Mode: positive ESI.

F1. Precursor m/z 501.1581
501.1577 Th, 100 (C20H30NaO13+ (precursor)) | 317.0837 Th, 17 (C11H18NaO9+) | 140.0682 Th, 8 | 137.0597 Th, 6 (C8H9O2+) | 206.0546 Th, 4 (C9H11NaO4+•) | 318.0933 Th, 3 | 297.1348 Th, 3 | 369.1223 Th, 3 | 207.0636 Th, 3 (C9H12NaO4+) | 229.0701 Th, 1 (C10H13O6+) | 228.1232 Th, 1 | 313.1187 Th, 1
ID: Tentatively COc1cc(OC)c(OC2OC(COC3OCC(O)(CO)C3O)C(O)C(O)C2O)c(OC)c1 or a related isomer (C20H30O13, [M+Na]+). Class: Organooxygen compounds. tR 0.8 min.

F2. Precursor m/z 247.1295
86.0970 Th, 100 (C5H12N+) | 132.1020 Th, 97 (C6H14NO2+) | 201.1232 Th, 73 (C9H17N2O3+ (CH2O2 lost)) | 88.0399 Th, 60 (C3H6NO2+) | 185.1171 Th, 48 | 118.0865 Th, 36 (C5H12NO2+) | 155.1085 Th, 36 | 167.1063 Th, 32 | 166.0862 Th, 30 (C9H12NO2+ (CH7NO3 lost)) | 141.1021 Th, 28 (C7H13N2O+) | 212.0920 Th, 27 (C10H14NO4+ (H2O + NH3 lost)) | 247.1310 Th, 24 (C10H19N2O5+ (precursor)) | 184.0972 Th, 23 (C9H14NO3+ (CH5NO2 lost)) | 109.0651 Th, 21 (C7H9O+) | 127.0753 Th, 20 (C7H11O2+) | 187.1079 Th, 18 (C8H15N2O3+ (C2H4O2 lost)) | 116.0708 Th, 18 (C5H10NO2+) | 124.0870 Th, 17
ID: Ion C10H19N2O5+, likely [M+H]+ of C10H18N2O5; structure open. tR 0.8 min.
Chance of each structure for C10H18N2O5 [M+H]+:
- aspartylleucine, CC(C)CC(NC(=O)C(N)CC(=O)O)C(=O)O 30%
- Asp-Ile, CCC(C)C(NC(=O)C(N)CC(=O)O)C(=O)O 23%
- none of these 47%

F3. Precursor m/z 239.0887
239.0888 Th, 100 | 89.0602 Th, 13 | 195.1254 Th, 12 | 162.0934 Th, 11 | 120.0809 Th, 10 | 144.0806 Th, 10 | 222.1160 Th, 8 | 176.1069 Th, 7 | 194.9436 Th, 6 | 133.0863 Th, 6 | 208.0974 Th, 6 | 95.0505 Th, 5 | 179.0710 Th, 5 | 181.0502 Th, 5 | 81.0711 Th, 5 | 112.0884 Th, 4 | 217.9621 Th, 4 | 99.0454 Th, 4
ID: By mass alone: 144.0806 C10H10N+, 133.0863 C6H13O3+, 120.0809 C8H10N+, 89.0602 C4H9O2+. Often a marker: 133.0863 (polyethylene glycol unit), 120.0809 (phenylalanine immonium), 89.0602 (polyethylene glycol unit); isomers are possible. tR 0.8 min.

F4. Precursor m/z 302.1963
102.0918 Th, 100 (C5H12NO+) | 302.1959 Th, 76 (C15H28NO5+ (precursor)) | 151.0390 Th, 38 (C8H7O3+) | 123.1170 Th, 30 (C9H15+) | 123.0442 Th, 13 (C7H7O2+) | 147.0440 Th, 7 (C9H7O2+) | 103.0950 Th, 6 | 139.0390 Th, 6 (C7H7O3+) | 81.0705 Th, 6 (C6H9+) | 86.0970 Th, 5 (C5H12N+) | 181.0496 Th, 5 | 165.0546 Th, 5 (C9H9O3+) | 193.0496 Th, 4 | 137.0597 Th, 4 | 84.0814 Th, 4 | 128.1073 Th, 4 | 163.0388 Th, 3
ID: Likely CC1(C)CC(OC(=O)CCC(=O)O)CC(C)(C)N1CCO (C15H27NO5, [M+H]+). tR 0.8 min.
Chance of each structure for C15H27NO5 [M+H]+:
- CC1(C)CC(OC(=O)CCC(=O)O)CC(C)(C)N1CCO 71%
- none of these 29%

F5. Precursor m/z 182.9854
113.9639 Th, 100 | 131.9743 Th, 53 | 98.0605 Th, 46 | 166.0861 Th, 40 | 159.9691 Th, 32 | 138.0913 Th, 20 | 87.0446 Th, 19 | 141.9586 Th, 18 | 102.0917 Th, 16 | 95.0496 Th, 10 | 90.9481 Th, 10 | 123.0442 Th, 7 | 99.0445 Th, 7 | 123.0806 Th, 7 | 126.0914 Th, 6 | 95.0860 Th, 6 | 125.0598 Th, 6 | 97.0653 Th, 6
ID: Probably not a sample metabolite as such: iron adduct ion, FeC5H7N2O2+. A better scan would help confirm this. tR 0.8 min.

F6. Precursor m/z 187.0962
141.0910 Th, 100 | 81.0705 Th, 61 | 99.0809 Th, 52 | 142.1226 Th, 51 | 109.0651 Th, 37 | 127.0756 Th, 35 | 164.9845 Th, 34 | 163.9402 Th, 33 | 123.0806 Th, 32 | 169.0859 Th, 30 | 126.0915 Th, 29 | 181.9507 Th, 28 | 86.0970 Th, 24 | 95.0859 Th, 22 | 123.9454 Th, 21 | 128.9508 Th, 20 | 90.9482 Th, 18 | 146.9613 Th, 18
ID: Neutral losses: H2O to 169.0859, CH2O2 to 141.0910, C2H4O2 to 127.0756, CH2O2 + H2O to 123.0806. By mass alone: 141.0910 C8H13O2+, 127.0756 C7H11O2+, 126.0915 C7H12NO+, 123.0806 C8H11O+, 109.0651 C7H9O+, 99.0809 C6H11O+, 95.0859 C7H11+, 81.0705 C6H9+. tR 0.8 min.

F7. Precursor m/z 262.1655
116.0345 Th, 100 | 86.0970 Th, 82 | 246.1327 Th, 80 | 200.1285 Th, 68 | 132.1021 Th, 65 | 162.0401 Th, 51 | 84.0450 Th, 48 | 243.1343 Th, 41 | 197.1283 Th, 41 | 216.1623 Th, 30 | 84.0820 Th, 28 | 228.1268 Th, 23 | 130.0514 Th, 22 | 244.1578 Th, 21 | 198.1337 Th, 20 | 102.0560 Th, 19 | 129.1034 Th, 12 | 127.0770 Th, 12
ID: By mass alone: 132.1021 C6H14NO2+, 116.0345 C4H6NO3+, 86.0970 C5H12N+, 84.0450 C4H6NO+. Often a marker: 86.0970 (leucine or isoleucine immonium), 84.0450 (glutamate or glutamine fragment); isomers are possible. tR 0.8 min.

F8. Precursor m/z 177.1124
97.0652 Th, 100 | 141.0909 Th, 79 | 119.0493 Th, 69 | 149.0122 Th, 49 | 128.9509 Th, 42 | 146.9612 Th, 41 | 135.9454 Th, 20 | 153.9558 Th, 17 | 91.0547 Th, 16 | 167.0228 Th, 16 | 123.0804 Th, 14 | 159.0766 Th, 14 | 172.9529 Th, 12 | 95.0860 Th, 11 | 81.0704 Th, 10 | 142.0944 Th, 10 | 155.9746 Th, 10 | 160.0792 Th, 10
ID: Best ion formula, uncertain: C8H17O4+. A better scan would help confirm this. Much of the strong signal is not assigned to this ion. tR 0.8 min.

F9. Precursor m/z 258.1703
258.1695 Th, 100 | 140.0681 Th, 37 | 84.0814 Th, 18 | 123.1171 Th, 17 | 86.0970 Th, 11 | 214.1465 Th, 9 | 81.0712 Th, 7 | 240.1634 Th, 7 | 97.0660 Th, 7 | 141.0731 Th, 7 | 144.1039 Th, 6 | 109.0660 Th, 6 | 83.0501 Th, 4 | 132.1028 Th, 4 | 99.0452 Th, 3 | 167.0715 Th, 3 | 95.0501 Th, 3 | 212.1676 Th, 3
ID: Best ion formula, uncertain: C13H24NO4+. A better scan would help confirm this. tR 0.8 min.

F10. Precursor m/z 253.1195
253.1201 Th, 100 (C12H17N2O4+ (precursor)) | 235.1073 Th, 95 (C12H15N2O3+ (H2O lost)) | 166.0862 Th, 53 (C9H12NO2+ (C3H5NO2 lost)) | 120.0810 Th, 35 (C8H10N+) | 121.0398 Th, 32 (C6H5N2O+) | 139.0500 Th, 16 (C6H7N2O2+) | 207.1125 Th, 13 (C11H15N2O2+ (CH2O2 lost)) | 235.0736 Th, 11 | 236.1093 Th, 10 | 97.0653 Th, 10 (C6H9O+) | 110.0716 Th, 7 | 213.9221 Th, 7 | 167.0909 Th, 5 | 113.9647 Th, 4 | 121.0853 Th, 4 | 123.0448 Th, 3 | 237.1130 Th, 3
ID: Ion C12H17N2O4+, likely [M+H]+ of C12H16N2O4; structure open. tR 0.8 min.

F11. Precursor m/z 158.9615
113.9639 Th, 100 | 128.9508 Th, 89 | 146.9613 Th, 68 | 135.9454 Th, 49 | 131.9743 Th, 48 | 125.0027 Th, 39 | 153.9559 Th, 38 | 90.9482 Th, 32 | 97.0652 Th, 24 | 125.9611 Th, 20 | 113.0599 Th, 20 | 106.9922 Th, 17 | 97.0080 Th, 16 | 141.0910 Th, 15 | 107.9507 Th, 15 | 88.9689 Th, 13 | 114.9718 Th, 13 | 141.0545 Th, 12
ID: Reads as inorganic or metal-containing ion. tR 0.8 min.

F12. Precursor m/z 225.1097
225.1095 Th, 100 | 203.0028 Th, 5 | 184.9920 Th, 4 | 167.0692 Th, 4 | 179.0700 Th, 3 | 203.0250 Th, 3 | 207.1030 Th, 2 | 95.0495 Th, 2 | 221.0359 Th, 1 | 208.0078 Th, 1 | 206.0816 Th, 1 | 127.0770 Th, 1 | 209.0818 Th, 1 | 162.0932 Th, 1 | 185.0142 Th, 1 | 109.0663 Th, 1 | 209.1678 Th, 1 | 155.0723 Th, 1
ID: Best ion formula, uncertain: C10H18NaO4+. tR 0.8 min.

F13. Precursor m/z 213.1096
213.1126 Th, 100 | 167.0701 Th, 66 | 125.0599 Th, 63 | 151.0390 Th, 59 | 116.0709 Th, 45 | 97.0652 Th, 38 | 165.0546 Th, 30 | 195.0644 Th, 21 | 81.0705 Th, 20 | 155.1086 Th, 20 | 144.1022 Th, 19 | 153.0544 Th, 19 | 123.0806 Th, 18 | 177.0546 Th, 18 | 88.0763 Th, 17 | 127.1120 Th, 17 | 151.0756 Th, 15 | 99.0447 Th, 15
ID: By mass alone: 144.1022 C7H14NO2+, 127.1120 C8H15O+. tR 0.8 min.

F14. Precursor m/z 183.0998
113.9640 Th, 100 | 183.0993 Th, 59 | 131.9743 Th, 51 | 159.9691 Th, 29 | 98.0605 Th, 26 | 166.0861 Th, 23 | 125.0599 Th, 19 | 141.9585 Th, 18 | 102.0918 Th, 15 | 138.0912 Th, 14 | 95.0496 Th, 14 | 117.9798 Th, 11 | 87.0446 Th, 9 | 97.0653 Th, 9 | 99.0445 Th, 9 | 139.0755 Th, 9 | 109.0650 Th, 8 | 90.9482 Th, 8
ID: Composition C6H11N6O+; not identified further. Possibly formed in the source. Much of the strong signal is not assigned to this ion. tR 0.9 min.

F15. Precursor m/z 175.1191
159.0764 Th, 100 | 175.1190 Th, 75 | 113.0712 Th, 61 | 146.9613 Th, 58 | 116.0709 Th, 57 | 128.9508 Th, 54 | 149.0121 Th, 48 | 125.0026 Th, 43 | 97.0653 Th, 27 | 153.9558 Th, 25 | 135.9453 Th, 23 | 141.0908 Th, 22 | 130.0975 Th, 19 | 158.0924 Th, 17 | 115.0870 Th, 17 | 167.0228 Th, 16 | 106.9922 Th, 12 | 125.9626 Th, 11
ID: Best ion formula, uncertain: C6H15N4O2+. A better scan would help confirm this. Much of the strong signal is not assigned to this ion. tR 0.9 min.

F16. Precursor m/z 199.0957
140.0468 Th, 100 (C7H8O3+•) | 95.0496 Th, 40 (C6H7O+) | 123.0443 Th, 35 (C7H7O2+ (C3H8O2 lost)) | 155.0702 Th, 26 (C8H11O3+ (C2H4O lost)) | 139.0754 Th, 17 (C8H11O2+ (C2H4O2 lost)) | 128.9508 Th, 17 | 199.0943 Th, 16 (C10H15O4+ (precursor)) | 146.9612 Th, 14 | 99.0445 Th, 13 (C5H7O2+) | 135.0804 Th, 10 (C9H11O+ (CH2O2 + H2O lost)) | 164.0724 Th, 10 | 181.0855 Th, 10 (C10H13O3+ (H2O lost)) | 163.0751 Th, 9 (C10H11O2+ (2 H2O lost)) | 141.0525 Th, 8 | 93.0702 Th, 7 (C7H9+) | 109.0651 Th, 7 (C7H9O+ (C3H6O3 lost)) | 111.0806 Th, 7 (C7H11O+ (C3H4O3 lost)) | 153.0911 Th, 7 (C9H13O2+ (CH2O2 lost))
ID: Best ion formula, uncertain: C10H15O4+. A better scan would help confirm this. tR 0.9 min.

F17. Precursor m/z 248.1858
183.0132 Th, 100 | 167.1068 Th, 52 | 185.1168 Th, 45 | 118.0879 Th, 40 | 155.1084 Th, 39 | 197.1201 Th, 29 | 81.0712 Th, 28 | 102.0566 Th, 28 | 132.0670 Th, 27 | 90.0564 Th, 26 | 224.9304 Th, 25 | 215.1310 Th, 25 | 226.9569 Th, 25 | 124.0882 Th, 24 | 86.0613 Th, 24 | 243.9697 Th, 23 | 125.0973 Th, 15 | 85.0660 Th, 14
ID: Best ion formula, uncertain: C12H26NO4+. A better scan would help confirm this. Much of the strong signal is not assigned to this ion. tR 0.9 min.

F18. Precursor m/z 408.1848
167.0702 Th, 100 (C9H11O3+) | 211.0965 Th, 18 (C11H15O4+) | 303.0858 Th, 18 | 229.1069 Th, 12 (C11H17O5+) | 168.0737 Th, 12 | 151.0409 Th, 10 | 193.0862 Th, 6 (C11H13O3+) | 304.0901 Th, 5 | 181.0880 Th, 3 | 123.0456 Th, 3
ID: Tentatively COc1cc(CC(O)CO)cc(OC)c1OC1OC(CO)C(O)C(O)C1O or a related isomer (C17H26O10, [M+NH4]+). tR 0.9 min.
Chance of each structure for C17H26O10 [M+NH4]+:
- COc1cc(CC(O)CO)cc(OC)c1OC1OC(CO)C(O)C(O)C1O 52%
- Todatriol glucoside, COc1cc(CC(O)COC2OC(CO)C(O)C(O)C2O)cc(O)c1OC 10%
- COc1cc(CC(O)COC2OC(CO)C(O)C(O)C2O)cc(OC)c1O 6%
- none of these 32%

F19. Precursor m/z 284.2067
239.1488 Th, 100 (C10H23O6+ (C2H7N lost)) | 89.0602 Th, 53 (C4H9O2+) | 133.0860 Th, 47 (C6H13O3+) | 240.1526 Th, 12 | 177.1120 Th, 8 | 151.0967 Th, 6 (C6H15O4+) | 134.0895 Th, 5 | 156.0788 Th, 5 | 239.1256 Th, 5 | 110.0717 Th, 4 | 195.1255 Th, 3
ID: [M+NH4]+ of C12H26O6; best candidate, uncertain: 3,6,9,12,15-Pentaoxaheptadecan-1-ol, CCOCCOCCOCCOCCOCCO. tR 0.9 min.
Chance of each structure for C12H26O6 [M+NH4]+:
- 3,6,9,12,15-Pentaoxaheptadecan-1-ol, CCOCCOCCOCCOCCOCCO 54%
- none of these 46%

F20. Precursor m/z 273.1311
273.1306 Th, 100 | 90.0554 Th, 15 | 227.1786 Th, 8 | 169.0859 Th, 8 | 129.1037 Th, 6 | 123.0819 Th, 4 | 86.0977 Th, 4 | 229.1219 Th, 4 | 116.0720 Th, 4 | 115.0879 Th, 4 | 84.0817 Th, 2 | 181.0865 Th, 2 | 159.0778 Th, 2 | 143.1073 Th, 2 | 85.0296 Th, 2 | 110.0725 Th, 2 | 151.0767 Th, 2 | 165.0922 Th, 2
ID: By mass alone: 143.1073 C8H15O2+, 90.0554 C3H8NO2+. tR 0.9 min.

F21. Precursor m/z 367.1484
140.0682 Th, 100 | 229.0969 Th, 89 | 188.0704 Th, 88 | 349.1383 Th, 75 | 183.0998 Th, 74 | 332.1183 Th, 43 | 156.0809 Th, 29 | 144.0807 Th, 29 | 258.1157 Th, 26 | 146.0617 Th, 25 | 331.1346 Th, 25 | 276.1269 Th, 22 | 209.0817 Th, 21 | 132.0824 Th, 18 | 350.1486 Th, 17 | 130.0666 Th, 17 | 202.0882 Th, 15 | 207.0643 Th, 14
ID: Neutral losses: H2O to 349.1383. By mass alone: 156.0809 C11H10N+, 144.0807 C10H10N+. tR 0.9 min.

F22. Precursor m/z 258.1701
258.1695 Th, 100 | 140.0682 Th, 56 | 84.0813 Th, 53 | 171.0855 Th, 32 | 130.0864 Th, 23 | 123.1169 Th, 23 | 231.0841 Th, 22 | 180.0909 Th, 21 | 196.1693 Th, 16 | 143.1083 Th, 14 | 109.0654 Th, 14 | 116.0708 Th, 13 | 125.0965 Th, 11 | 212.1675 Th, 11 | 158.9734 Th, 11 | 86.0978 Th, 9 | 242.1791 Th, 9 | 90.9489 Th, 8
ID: Best ion formula, uncertain: C13H24NO4+. tR 0.9 min.

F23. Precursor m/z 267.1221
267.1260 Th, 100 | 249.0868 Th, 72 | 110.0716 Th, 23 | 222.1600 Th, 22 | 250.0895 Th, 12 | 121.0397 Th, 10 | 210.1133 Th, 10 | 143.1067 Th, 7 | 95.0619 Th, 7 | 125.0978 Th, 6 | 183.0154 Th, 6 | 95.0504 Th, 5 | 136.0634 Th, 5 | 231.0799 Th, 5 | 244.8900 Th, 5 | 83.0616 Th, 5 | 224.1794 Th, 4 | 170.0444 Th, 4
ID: By mass alone: 143.1067 C8H15O2+, 110.0716 C5H8N3+. Often a marker: 110.0716 (histidine immonium); isomers are possible. tR 0.9 min.

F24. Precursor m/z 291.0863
139.0390 Th, 100 (C7H7O3+) | 123.0442 Th, 49 (C7H7O2+) | 165.0546 Th, 19 (C9H9O3+) | 132.0659 Th, 14 | 140.0442 Th, 12 | 147.0440 Th, 11 (C9H7O2+) | 291.0898 Th, 9 (C15H15O6+ (precursor)) | 207.0680 Th, 9 | 86.0978 Th, 9 | 251.1036 Th, 8 | 131.0829 Th, 8 | 219.1374 Th, 8 | 159.0781 Th, 8 | 132.1035 Th, 6 | 156.0778 Th, 5 | 110.0727 Th, 3
ID: [M+H]+ of C15H14O6; best candidate, uncertain: epicatechin, Oc1cc(O)c2c(c1)OC(c1ccc(O)c(O)c1)C(O)C2. A better scan would help confirm this. tR 0.9 min.
Chance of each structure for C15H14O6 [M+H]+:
- epicatechin, Oc1cc(O)c2c(c1)OC(c1ccc(O)c(O)c1)C(O)C2 57%
- Oc1cc(O)c(CC2OC2c2ccc(O)c(O)c2)c(O)c1 3%
- 2-(2,3-dihydroxyphenyl)-3,4-dihydro-2H-chromene-3,5,7-triol, Oc1cc(O)c2c(c1)OC(c1cccc(O)c1O)C(O)C2 3%
- none of these 37%

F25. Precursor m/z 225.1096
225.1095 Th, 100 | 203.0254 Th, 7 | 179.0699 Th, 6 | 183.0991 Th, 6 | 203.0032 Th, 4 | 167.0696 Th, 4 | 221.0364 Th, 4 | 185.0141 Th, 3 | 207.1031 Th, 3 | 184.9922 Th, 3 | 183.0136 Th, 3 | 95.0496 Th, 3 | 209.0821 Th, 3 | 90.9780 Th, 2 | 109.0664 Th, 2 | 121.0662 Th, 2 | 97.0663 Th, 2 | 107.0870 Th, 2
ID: Best ion formula, uncertain: C10H18NaO4+. tR 0.9 min.

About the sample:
Sample origin: Homo sapiens
Acquired on: Q Exactive
Preparation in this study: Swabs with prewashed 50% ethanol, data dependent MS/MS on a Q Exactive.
Extract: 50% ethanol swab
Material: skin or object surface swab
Project: MS Group 4 Person 4.1 through 4.4
